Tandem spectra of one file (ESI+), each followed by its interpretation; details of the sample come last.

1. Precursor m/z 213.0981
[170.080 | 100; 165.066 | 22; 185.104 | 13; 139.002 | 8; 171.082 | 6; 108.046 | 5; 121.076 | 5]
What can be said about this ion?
[M+H]+ of C8H12N4O3; best candidate, uncertain: CN(C=O)c1c(N)n(C)c(=O)n(C)c1=O. Observed at 0.5 min.
Peak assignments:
  121.076 = C7H9N2+ (loss of CH4N2O3)
  170.080 = C6H10N4O2+•
  185.104 = C7H13N4O2+ (loss of CO)
Structure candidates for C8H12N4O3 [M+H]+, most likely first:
  CN(C=O)c1c(N)n(C)c(=O)n(C)c1=O (0.50)
  other (0.50)

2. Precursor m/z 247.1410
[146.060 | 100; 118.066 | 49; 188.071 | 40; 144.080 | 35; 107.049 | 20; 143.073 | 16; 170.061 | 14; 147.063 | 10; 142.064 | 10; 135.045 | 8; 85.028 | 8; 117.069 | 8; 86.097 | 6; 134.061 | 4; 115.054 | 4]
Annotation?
By mass alone: 107.049 C7H7O+, 85.028 C4H5O2+. Observed at 0.8 min.

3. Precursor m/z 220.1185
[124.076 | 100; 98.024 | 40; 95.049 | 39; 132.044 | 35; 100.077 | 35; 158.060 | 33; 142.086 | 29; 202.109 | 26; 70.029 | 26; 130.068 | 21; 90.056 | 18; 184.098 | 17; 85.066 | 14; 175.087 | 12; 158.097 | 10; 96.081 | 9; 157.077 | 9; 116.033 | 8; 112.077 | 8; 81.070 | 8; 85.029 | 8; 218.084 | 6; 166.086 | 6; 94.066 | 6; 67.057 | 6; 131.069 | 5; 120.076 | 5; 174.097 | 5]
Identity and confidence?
Likely pantothenic acid, CC(C)(CO)C(O)C(=O)NCCC(=O)O (C9H17NO5, [M+H]+). Class: Organooxygen compounds. Observed at 0.6 min.
Peak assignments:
  70.029 = C3H4NO+ (loss of C6H14O4)
  81.070 = C6H9+ (loss of C3H9NO5)
  85.029 = C4H5O2+ (loss of C5H13NO3)
  90.056 = C3H8NO2+ (loss of C6H10O3)
  94.066 = C6H8N+ (loss of C3H10O5)
  95.049 = C6H7O+ (loss of C3H11NO4)
  96.081 = C6H10N+ (loss of C3H8O5)
  98.024 = C4H4NO2+ (loss of C5H14O3)
  124.076 = C7H10NO+ (loss of C2H8O4)
  132.044 = C8H6NO+ (loss of CH12O4)
  142.086 = C7H12NO2+ (loss of C2H6O3)
  166.086 = C9H12NO2+ (loss of 3 H2O)
  184.098 = C9H14NO3+ (loss of 2 H2O)
Structure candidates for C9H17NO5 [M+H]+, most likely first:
  pantothenic acid, CC(C)(CO)C(O)C(=O)NCCC(=O)O (0.80)
  3-[(3,5-dihydroxy-3-methylpentanoyl)amino]propanoic acid, CC(O)(CCO)CC(=O)NCCC(=O)O (0.03)
  other (0.17)

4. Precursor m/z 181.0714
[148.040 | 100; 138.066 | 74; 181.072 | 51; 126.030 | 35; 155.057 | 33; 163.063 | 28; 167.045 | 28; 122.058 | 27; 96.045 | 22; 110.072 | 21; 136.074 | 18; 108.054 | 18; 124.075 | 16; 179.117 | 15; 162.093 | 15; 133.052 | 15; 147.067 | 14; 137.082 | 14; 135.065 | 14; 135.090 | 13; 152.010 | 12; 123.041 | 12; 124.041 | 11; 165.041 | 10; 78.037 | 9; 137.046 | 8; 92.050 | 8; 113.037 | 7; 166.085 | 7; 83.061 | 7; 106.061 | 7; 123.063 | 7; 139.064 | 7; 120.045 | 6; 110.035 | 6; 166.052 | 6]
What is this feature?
C7H9N4O2+; most likely C7H8N4O2 as [M+H]+. No structure assigned. Observed at 0.4 min.
Peak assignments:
  83.061 = C4H7N2+ (loss of C3H2N2O2)
  92.050 = C6H6N+ (loss of CH3N3O2)
  96.045 = C5H6NO+ (loss of C2H3N3O)
  110.035 = C4H4N3O+ (loss of C3H5NO)
  110.072 = C5H8N3+ (loss of C2HNO2)
  122.058 = C5H6N4+•
  124.075 = C5H8N4+•
  126.030 = C4H4N3O2+ (loss of C3H5N)
  136.074 = C6H8N4+•
  137.046 = C5H5N4O+ (loss of C2H4O)
  137.082 = C6H9N4+ (loss of CO2)
  138.066 = C6H8N3O+ (loss of HNCO)
  155.057 = C5H7N4O2+ (loss of C2H2)
  163.063 = C7H7N4O+ (loss of H2O)
  165.041 = C6H5N4O2+ (loss of CH4)
  181.072 = precursor
Structure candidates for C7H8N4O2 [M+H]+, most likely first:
  Theobromine, Cn1cnc2c1c(=O)[nH]c(=O)n2C (0.21)
  other (0.79)

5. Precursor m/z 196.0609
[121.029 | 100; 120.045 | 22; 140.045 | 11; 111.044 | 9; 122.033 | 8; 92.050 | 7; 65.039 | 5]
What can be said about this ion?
C9H10NO4+; most likely C9H9NO4 as [M+H]+. No structure assigned. A better scan would help confirm this. Observed at 0.7 min.
Peak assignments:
  65.039 = C5H5+ (loss of C4H5NO4)
  92.050 = C6H6N+ (loss of C3H4O4)
  111.044 = C6H7O2+ (loss of C3H3NO2)
  120.045 = C7H6NO+ (loss of C2H4O3)
  121.029 = C7H5O2+ (loss of C2H5NO2)
Structure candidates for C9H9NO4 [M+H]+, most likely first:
  Salicyluric acid, O=C(O)CNC(=O)c1ccccc1O (0.06)
  4-Hydroxyhippuric acid, O=C(O)CNC(=O)c1ccc(O)cc1 (0.03)
  m-Hydroxyhippuric acid, O=C(O)CNC(=O)c1cccc(O)c1 (0.03)
  other (0.88)

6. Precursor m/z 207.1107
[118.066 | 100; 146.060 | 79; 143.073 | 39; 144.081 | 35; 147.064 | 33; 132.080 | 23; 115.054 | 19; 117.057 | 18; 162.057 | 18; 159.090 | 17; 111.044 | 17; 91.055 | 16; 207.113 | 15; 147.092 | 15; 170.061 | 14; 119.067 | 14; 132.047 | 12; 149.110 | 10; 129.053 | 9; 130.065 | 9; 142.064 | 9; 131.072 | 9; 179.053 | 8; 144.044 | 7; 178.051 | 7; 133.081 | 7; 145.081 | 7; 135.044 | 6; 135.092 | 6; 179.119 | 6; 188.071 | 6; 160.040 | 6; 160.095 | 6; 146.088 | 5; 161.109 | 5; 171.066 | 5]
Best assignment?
The ion is C9H16N2NaO2+. Another ion of the same compound would help confirm this. Observed at 0.8 min.

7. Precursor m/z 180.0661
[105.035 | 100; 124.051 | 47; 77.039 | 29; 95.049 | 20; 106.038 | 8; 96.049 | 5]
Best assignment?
Best ion formula, uncertain: C9H10NO3+. Another ion of the same compound would help confirm this. Observed at 0.9 min.

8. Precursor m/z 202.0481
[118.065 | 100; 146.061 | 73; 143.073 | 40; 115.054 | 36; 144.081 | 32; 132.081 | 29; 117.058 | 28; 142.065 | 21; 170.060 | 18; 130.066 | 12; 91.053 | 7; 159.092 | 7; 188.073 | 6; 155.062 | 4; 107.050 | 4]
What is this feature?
Best ion formula, uncertain: C9H9NNaO3+. Possibly formed in the source. Observed at 0.9 min.

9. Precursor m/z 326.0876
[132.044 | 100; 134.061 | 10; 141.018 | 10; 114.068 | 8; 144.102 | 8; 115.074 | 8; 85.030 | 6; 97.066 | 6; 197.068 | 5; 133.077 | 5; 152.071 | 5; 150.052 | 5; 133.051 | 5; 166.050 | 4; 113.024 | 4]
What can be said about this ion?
C14H16NO8+; most likely C14H15NO8 as [M+H]+. No structure assigned. Observed at 0.8 min.
Peak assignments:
  113.024 = C5H5O3+
  132.044 = C8H6NO+ (loss of C6H10O7)
  133.051 = C5H9O4+ (loss of C9H7NO4)
  134.061 = C8H8NO+ (loss of C6H8O7)
  141.018 = C6H5O4+ (loss of C8H11NO4)
  152.071 = C8H10NO2+ (loss of C6H6O6)
  166.050 = C8H8NO3+ (loss of C6H8O5)
Structure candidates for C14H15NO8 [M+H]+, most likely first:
  O=C1Nc2ccccc2C1OC1OC(C(=O)O)C(O)C(O)C1O (in silico) (0.20)
  Dihyroxy-1H-indole glucuronide I, O=C(O)C1OC(Oc2cc3[nH]ccc3cc2O)C(O)C(O)C1O (0.04)
  other (0.76)

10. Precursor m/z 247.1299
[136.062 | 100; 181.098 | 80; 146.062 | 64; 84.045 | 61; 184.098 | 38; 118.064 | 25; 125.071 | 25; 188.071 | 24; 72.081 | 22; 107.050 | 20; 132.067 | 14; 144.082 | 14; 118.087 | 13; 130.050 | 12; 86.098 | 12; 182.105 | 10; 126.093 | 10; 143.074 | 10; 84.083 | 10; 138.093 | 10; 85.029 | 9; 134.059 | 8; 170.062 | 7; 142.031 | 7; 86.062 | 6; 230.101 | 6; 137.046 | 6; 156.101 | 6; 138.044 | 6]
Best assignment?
The ion is C10H19N2O5+. A better scan would help confirm this. Observed at 0.5 min.

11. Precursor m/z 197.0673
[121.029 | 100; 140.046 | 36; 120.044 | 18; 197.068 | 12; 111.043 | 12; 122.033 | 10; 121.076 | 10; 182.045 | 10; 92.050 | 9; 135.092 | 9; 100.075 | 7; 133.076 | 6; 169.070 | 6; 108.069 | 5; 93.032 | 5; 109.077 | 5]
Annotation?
The ion is C7H9N4O3+. Observed at 0.5 min.

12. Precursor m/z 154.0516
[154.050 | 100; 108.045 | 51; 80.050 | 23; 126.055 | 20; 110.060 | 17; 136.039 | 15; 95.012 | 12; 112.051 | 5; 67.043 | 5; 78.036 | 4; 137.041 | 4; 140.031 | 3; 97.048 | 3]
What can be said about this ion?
Mass differences fit CH2O2 to 108.045, C2H2O3 to 80.050. By mass alone: 110.060 C6H8NO+, 108.045 C6H6NO+. Observed at 0.6 min.

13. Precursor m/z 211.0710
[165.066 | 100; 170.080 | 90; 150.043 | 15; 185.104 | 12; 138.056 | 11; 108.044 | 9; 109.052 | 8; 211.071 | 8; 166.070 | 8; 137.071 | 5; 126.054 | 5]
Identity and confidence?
C9H11N2O4+; most likely C9H10N2O4 as [M+H]+. No structure assigned. Class: Carboxylic acids and derivatives. Observed at 0.5 min.
Peak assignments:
  108.044 = C6H6NO+ (loss of C3H5NO3)
  137.071 = C7H9N2O+ (loss of C2H2O3)
  138.056 = C7H8NO2+ (loss of C2H3NO2)
  150.043 = C7H6N2O2+•
  165.066 = C8H9N2O2+ (loss of CH2O2)
  211.071 = precursor
Structure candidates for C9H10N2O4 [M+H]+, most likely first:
  2-[(1-methyl-6-oxopyridine-3-carbonyl)amino]acetic acid, Cn1cc(C(=O)NCC(=O)O)ccc1=O (0.24)
  other (0.76)

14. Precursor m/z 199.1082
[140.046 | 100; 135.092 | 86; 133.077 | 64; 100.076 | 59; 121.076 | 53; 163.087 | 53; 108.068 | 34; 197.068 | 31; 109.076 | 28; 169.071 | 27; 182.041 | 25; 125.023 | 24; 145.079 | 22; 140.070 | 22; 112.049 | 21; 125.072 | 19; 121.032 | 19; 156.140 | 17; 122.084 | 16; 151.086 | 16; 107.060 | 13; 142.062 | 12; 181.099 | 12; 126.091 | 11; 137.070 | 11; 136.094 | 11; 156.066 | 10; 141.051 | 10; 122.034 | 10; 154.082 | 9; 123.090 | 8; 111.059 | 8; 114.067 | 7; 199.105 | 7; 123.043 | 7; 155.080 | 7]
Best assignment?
C9H15N2O3+; most likely C9H14N2O3 as [M+H]+. No structure assigned. Observed at 0.5 min.
Peak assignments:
  100.076 = C5H10NO+ (loss of C4H5NO2)
  107.060 = C6H7N2+ (loss of C3H8O3)
  108.068 = C6H8N2+•
  109.076 = C6H9N2+ (loss of C3H6O3)
  121.076 = C7H9N2+ (loss of C2H6O3)
  122.084 = C7H10N2+•
  125.023 = C6H5O3+ (loss of C3H10N2)
  126.091 = C7H12NO+ (loss of C2H3NO2)
  133.077 = C8H9N2+ (loss of CH6O3)
  135.092 = C8H11N2+ (loss of CH2O2 + H2O)
  137.070 = C7H9N2O+ (loss of C2H6O2)
  156.066 = C7H10NO3+ (loss of C2H5N)
  163.087 = C9H11N2O+ (loss of 2 H2O)
Structure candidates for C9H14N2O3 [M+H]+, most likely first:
  2-Methyl-3-(2',3',4'-trihydroxybutyl)pyrazine, Cc1nccnc1CC(O)C(O)CO (0.45)
  4-(6-methylpyrazin-2-yl)butane-1,2,3-triol, Cc1cncc(CC(O)C(O)CO)n1 (0.12)
  other (0.43)

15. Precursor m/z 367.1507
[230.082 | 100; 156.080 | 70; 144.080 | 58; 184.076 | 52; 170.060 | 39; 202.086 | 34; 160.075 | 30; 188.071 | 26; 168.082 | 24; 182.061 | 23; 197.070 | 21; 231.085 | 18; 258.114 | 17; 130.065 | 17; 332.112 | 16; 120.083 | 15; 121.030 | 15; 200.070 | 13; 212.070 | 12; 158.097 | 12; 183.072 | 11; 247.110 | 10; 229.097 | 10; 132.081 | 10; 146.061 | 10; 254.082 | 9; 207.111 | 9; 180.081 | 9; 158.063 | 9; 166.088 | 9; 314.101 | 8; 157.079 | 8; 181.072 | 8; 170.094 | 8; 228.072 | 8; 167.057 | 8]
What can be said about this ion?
By mass alone: 168.082 C12H10N+, 158.097 C11H12N+, 132.081 C9H10N+. Observed at 0.5 min.

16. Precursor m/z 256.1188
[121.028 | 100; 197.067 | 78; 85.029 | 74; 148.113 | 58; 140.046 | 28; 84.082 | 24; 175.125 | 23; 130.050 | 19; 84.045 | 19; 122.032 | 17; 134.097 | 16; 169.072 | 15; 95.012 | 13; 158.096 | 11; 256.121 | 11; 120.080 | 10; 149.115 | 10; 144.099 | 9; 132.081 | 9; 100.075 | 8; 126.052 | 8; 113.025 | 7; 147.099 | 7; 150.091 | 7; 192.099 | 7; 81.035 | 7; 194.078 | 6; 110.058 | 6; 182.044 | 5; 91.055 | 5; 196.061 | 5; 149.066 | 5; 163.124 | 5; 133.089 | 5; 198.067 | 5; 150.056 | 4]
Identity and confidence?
[M+H]+ of C12H17NO5; best candidate, uncertain: 2-furoylcarnitine, C[N+](C)(C)CC(CC(=O)[O-])OC(=O)c1ccco1. A better scan would help confirm this. Observed at 0.6 min.
Peak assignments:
  84.045 = C4H6NO+ (loss of C8H12O4)
  84.082 = C5H10N+ (loss of C7H8O5)
  85.029 = C4H5O2+ (loss of C8H13NO3)
  91.055 = C7H7+ (loss of C5H11NO5)
  100.075 = C5H10NO+ (loss of C7H8O4)
  121.028 = C7H5O2+ (loss of C5H13NO3)
  130.050 = C5H8NO3+ (loss of C7H10O2)
  132.081 = C9H10N+ (loss of C3H8O5)
  134.097 = C9H12N+ (loss of C3H6O5)
  148.113 = C10H14N+ (loss of C2H4O5)
  150.056 = C8H8NO2+ (loss of C4H10O3)
  150.091 = C9H12NO+ (loss of C3H6O4)
  158.096 = C11H12N+ (loss of CH6O5)
  196.061 = C9H10NO4+ (loss of C3H8O)
  256.121 = precursor
Structure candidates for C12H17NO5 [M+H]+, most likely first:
  2-furoylcarnitine, C[N+](C)(C)CC(CC(=O)[O-])OC(=O)c1ccco1 (0.57)
  other (0.43)

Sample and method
Sample origin: Homo sapiens
Acquired on: maXis
This injection: treatment: storage in fridge for 24 hours; material: urine
Project: Urine Storage Study 5.16.22
